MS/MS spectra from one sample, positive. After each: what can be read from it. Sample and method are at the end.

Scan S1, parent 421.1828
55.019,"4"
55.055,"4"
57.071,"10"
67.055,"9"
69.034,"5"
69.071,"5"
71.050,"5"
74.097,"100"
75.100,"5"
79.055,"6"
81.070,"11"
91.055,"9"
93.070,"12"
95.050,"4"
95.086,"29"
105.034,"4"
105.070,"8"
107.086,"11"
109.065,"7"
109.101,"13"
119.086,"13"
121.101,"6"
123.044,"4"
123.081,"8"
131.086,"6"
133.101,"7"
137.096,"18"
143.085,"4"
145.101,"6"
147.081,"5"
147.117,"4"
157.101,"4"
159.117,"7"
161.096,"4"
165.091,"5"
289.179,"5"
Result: By mass alone: 137.096 C9H13O+, 123.081 C8H11O+, 119.086 C9H11+, 109.101 C8H13+, 109.065 C7H9O+, 107.086 C8H11+, 105.070 C8H9+, 95.086 C7H11+, 93.070 C7H9+, 91.055 C7H7+, 81.070 C6H9+, 79.055 C6H7+, 74.097 C4H12N+, 71.050 C4H7O+. No confident formula. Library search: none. Eluted at 492 s.

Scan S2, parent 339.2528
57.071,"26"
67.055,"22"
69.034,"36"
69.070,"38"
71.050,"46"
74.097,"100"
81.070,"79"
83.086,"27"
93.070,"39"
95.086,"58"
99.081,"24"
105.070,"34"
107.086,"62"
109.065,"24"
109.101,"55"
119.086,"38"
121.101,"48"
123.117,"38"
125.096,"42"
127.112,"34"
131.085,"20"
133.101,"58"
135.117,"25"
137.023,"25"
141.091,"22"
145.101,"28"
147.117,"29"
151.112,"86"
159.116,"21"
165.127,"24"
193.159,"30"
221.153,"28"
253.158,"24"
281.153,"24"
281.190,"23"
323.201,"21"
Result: C20H35O4+; most likely C20H34O4 as [M+H]+. No structure assigned. Estimated probability 1.00. Eluted at 484 s.
Fragment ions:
57.071: C4H9+
67.055: C5H7+
69.034: C4H5O+
69.070: C5H9+
71.050: C4H7O+
81.070: C6H9+
83.086: C6H11+
93.070: C7H9+
95.086: C7H11+
99.081: C6H11O+
105.070: C8H9+
107.086: C8H11+
109.065: C7H9O+
109.101: C8H13+
119.086: C9H11+
125.096: C8H13O+
127.112: C8H15O+
137.023: C7H5O3+
141.091: C8H13O2+
151.112: C10H15O+
165.127: C11H17O+
193.159: C13H21O+
221.153: C14H21O2+
Structure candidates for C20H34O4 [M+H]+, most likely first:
aphidicolin, CC1(CO)C(O)CCC2(C)C1CCC1CC3CC12CCC3(O)CO (44%)
Sterebin E, CC(C=CC1C(C)(O)C(O)C(O)C2C(C)(C)CCCC21C)=CCO (5%)
CC1CCC2C(C)(CO)C(O)CCC2(C)C12CCC1(CCOC1)O2 (4%)
none of these (47%)

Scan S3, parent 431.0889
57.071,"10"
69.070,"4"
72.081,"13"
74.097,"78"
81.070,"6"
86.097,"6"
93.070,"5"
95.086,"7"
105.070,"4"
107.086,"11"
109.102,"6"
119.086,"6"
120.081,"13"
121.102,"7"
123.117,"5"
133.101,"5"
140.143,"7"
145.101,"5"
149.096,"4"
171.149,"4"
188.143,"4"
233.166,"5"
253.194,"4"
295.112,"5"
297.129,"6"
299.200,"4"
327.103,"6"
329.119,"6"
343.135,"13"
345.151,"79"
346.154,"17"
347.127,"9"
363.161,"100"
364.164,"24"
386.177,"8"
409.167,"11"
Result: By mass alone: 140.143 C9H18N+, 120.081 C8H10N+, 119.086 C9H11+, 109.102 C8H13+, 107.086 C8H11+, 95.086 C7H11+, 86.097 C5H12N+, 81.070 C6H9+, 74.097 C4H12N+. No confident formula. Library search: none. Eluted at 490 s.

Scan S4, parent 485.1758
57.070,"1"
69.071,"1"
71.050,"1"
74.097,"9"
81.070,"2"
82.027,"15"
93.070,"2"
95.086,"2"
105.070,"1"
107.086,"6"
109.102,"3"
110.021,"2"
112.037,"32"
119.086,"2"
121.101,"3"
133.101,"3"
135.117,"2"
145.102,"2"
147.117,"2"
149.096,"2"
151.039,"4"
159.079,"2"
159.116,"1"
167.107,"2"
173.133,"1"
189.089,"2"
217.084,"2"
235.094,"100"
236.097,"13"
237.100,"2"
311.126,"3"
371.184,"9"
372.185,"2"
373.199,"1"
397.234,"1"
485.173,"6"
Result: By mass alone: 107.086 C8H11+, 74.097 C4H12N+. No confident formula. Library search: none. Eluted at 486 s.

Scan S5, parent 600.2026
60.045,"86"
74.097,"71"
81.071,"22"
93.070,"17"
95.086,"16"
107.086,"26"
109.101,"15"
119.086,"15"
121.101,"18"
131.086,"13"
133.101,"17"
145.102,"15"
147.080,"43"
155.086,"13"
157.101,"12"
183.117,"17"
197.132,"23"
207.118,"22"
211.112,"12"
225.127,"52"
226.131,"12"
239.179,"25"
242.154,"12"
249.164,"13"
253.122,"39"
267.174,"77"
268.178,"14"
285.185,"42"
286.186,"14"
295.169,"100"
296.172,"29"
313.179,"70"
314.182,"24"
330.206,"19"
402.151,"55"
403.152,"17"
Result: By mass alone: 157.101 C12H13+, 155.086 C12H11+, 147.080 C10H11O+, 119.086 C9H11+, 109.101 C8H13+, 107.086 C8H11+, 95.086 C7H11+, 93.070 C7H9+, 74.097 C4H12N+. No confident formula. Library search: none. Eluted at 498 s.

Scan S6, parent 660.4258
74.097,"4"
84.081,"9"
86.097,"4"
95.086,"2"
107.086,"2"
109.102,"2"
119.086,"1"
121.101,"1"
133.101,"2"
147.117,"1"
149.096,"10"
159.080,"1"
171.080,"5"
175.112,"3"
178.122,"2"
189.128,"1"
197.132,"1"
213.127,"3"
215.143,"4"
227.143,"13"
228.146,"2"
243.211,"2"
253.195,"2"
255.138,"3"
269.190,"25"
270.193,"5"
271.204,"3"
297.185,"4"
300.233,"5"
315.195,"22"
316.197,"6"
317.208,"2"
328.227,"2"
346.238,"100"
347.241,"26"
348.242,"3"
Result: By mass alone: 84.081 C5H10N+. No confident formula. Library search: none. Eluted at 484 s.

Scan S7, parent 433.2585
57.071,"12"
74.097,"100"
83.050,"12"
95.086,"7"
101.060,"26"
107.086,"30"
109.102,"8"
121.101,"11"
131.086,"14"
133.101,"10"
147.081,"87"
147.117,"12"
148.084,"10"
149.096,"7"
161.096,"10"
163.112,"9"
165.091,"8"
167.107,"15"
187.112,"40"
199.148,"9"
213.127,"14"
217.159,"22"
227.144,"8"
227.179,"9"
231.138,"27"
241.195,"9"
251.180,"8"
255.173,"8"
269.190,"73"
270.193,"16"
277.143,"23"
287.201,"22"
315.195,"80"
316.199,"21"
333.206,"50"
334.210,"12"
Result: C25H37O6+; most likely C25H36O6 as [M+H]+. No structure assigned. Estimated probability 0.97. Eluted at 478 s.
Fragment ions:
57.071: C4H9+
83.050: C5H7O+
95.086: C7H11+
101.060: C5H9O2+
107.086: C8H11+
109.102: C8H13+
147.081: C10H11O+
161.096: C11H13O+
163.112: C11H15O+
165.091: C10H13O2+
167.107: C10H15O2+
187.112: C13H15O+
199.148: C15H19+
213.127: C15H17O+
217.159: C15H21O+
227.144: C16H19O+
227.179: C17H23+
231.138: C15H19O2+
241.195: C18H25+
251.180: C19H23+
269.190: C19H25O+
277.143: C16H21O4+
287.201: C19H27O2+
315.195: C20H27O3+
333.206: C20H29O4+

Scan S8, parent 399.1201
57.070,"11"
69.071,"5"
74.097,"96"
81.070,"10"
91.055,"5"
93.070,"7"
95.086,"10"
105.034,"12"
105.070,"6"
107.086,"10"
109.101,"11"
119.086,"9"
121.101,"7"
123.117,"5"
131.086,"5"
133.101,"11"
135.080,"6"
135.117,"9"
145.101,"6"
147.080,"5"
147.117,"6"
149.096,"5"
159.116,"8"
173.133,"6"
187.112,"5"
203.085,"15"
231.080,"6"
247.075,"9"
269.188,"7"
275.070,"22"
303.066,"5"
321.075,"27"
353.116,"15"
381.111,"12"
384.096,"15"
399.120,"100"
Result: Losses from the precursor: H2O to 381.111, CH2O2 to 353.116. By mass alone: 147.080 C10H11O+, 119.086 C9H11+, 109.101 C8H13+, 107.086 C8H11+, 105.070 C8H9+, 95.086 C7H11+, 93.070 C7H9+, 91.055 C7H7+, 74.097 C4H12N+. No confident formula. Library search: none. Eluted at 495 s.

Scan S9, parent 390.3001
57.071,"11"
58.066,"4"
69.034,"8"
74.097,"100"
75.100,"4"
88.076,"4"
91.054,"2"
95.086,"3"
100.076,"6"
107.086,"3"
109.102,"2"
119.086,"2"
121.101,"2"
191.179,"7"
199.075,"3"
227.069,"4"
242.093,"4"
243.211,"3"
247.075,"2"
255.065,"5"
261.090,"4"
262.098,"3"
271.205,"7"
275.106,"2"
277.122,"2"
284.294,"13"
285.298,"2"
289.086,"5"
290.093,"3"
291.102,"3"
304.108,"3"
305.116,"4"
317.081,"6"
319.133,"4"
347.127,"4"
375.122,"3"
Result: C24H40NO3+; most likely C24H39NO3 as [M+H]+. No structure assigned. Estimated probability 0.77. Eluted at 493 s.
Fragment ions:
57.071: C4H9+
58.066: C3H8N+
69.034: C4H5O+
74.097: C4H12N+
100.076: C5H10NO+
191.179: C14H23+
271.205: C19H27O+

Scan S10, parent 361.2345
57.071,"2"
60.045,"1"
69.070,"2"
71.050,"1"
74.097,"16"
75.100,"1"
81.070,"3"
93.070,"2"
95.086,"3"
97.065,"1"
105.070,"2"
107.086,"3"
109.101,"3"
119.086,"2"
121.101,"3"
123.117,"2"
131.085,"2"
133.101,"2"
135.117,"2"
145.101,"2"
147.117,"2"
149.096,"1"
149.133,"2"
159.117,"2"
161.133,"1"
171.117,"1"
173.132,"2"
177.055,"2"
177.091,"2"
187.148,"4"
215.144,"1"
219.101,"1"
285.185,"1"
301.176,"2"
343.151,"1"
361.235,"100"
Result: C20H34NaO4+; most likely C20H34O4 as [M+Na]+. No structure assigned. Estimated probability 0.93. Eluted at 483 s.
Fragment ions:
57.071: C4H9+
69.070: C5H9+
71.050: C4H7O+
81.070: C6H9+
93.070: C7H9+
95.086: C7H11+
97.065: C6H9O+
105.070: C8H9+
107.086: C8H11+
109.101: C8H13+
119.086: C9H11+
149.133: C11H17+
161.133: C12H17+
171.117: C13H15+
177.091: C11H13O2+
187.148: C14H19+
361.235: C20H34NaO4+ (precursor)

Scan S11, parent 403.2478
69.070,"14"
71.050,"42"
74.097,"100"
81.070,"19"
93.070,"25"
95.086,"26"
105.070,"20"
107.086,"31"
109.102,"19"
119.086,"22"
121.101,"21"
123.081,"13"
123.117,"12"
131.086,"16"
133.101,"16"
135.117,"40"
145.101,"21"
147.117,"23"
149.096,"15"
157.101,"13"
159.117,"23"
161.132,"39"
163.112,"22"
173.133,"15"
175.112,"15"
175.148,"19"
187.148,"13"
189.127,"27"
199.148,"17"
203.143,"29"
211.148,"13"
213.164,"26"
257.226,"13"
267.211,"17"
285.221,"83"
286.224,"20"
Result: Ion formula C24H35O5+; adduct and structure open. Likely class: Prenol lipids. Estimated probability 0.97. Eluted at 488 s.
Fragment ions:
69.070: C5H9+
71.050: C4H7O+
81.070: C6H9+
93.070: C7H9+
95.086: C7H11+
105.070: C8H9+
107.086: C8H11+
109.102: C8H13+
119.086: C9H11+
123.081: C8H11O+
157.101: C12H13+
161.132: C12H17+
163.112: C11H15O+
175.112: C12H15O+
175.148: C13H19+
187.148: C14H19+
189.127: C13H17O+
199.148: C15H19+
203.143: C14H19O+
211.148: C16H19+
213.164: C16H21+
267.211: C20H27+
285.221: C20H29O+

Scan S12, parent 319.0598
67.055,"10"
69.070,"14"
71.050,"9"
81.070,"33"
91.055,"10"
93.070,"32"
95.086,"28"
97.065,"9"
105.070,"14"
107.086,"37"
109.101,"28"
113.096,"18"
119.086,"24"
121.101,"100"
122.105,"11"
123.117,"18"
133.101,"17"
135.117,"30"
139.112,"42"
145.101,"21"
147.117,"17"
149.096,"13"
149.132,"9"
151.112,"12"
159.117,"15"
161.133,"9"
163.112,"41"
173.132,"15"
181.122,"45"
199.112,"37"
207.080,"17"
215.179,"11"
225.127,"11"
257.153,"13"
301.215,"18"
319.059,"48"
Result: By mass alone: 139.112 C9H15O+, 119.086 C9H11+, 113.096 C7H13O+, 109.101 C8H13+, 107.086 C8H11+, 105.070 C8H9+, 97.065 C6H9O+, 95.086 C7H11+, 93.070 C7H9+, 91.055 C7H7+, 81.070 C6H9+. No confident formula. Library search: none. Eluted at 496 s.

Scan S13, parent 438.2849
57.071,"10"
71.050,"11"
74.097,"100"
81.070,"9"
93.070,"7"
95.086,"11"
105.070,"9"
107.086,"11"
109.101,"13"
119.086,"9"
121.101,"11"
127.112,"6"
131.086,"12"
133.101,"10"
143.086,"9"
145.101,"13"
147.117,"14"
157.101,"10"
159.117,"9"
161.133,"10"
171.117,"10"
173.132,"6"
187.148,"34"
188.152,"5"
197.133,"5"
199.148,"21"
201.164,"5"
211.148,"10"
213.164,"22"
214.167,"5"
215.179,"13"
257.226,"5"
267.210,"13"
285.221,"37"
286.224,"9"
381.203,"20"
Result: Tentative composition C24H40NO6+. Estimated probability 0.86. Eluted at 487 s.
Fragment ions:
57.071: C4H9+
71.050: C4H7O+
81.070: C6H9+
93.070: C7H9+
95.086: C7H11+
105.070: C8H9+
107.086: C8H11+
109.101: C8H13+
119.086: C9H11+
127.112: C8H15O+
143.086: C11H11+
157.101: C12H13+
161.133: C12H17+
171.117: C13H15+
187.148: C14H19+
197.133: C15H17+
199.148: C15H19+
201.164: C15H21+
211.148: C16H19+
213.164: C16H21+
215.179: C16H23+
257.226: C19H29+
285.221: C20H29O+

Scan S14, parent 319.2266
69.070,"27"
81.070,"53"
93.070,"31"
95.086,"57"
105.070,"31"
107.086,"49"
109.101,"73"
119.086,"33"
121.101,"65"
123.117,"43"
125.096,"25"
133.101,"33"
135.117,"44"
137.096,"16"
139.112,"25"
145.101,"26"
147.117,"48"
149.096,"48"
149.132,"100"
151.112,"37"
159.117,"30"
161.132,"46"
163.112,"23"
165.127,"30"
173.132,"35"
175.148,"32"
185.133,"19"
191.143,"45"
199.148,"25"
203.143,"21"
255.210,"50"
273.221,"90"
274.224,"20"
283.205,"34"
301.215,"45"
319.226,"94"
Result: C20H31O3+; most likely C20H30O3 as [M+H]+. No structure assigned. Likely class: Prenol lipids. Estimated probability 0.89. Eluted at 490 s.
Fragment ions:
69.070: C5H9+
81.070: C6H9+
93.070: C7H9+
95.086: C7H11+
105.070: C8H9+
107.086: C8H11+
109.101: C8H13+
119.086: C9H11+
125.096: C8H13O+
137.096: C9H13O+
139.112: C9H15O+
149.132: C11H17+
151.112: C10H15O+
161.132: C12H17+
163.112: C11H15O+
165.127: C11H17O+
175.148: C13H19+
185.133: C14H17+
191.143: C13H19O+
199.148: C15H19+
203.143: C14H19O+
255.210: C19H27+
273.221: C19H29O+
283.205: C20H27O+
319.226: C20H31O3+ (precursor)
Structure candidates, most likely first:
Isosteviol, CC12CCC3C(CCC4C(C)(C(=O)O)CCCC34C)(CC1=O)C2 as [M+H]+ (23%)
Steviol, C=C1CC23CCC4C(C)(C(=O)O)CCCC4(C)C2CCC1(O)C3 as [M+H]+ (15%)
C=C1CCC2C(C)(C(=O)O)CCCC2(C)C1CCC(=CCO)CO as [M+H-H2O]+ (4%)
none of these (58%)

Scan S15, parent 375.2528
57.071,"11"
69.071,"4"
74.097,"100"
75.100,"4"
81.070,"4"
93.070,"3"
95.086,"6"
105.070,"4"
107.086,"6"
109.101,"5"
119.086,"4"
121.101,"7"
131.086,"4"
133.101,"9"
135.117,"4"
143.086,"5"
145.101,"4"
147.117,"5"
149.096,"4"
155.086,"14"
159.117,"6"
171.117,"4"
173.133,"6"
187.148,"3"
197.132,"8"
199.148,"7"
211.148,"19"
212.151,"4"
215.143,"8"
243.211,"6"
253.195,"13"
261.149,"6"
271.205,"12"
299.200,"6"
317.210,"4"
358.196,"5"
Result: Tentative composition C23H35O4+. Some main peaks are unassigned, so the spectrum may be mixed. Eluted at 498 s.

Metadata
Source given for the study: environmental samples
MS platform: Q Exactive HF
Preparation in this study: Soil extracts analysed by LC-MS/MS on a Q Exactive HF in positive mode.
Method: positive mode LC-MS/MS, Q Exactive HF
Setting: forest
Material: forest soil
Title: Tuebingen Forest Soil Meta-Metabolome
